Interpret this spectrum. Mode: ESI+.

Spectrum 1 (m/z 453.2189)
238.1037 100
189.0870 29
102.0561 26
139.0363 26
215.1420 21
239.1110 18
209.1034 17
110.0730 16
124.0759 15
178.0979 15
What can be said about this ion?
Small ions: 102.0561 C4H8NO2+. tR 177 s.

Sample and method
Species named by the depositors: Homo sapiens
MS platform: maXis
Preparation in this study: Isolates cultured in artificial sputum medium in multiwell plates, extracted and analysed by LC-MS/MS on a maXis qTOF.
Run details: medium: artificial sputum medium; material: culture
Title: CF Strains ASM Media
Repository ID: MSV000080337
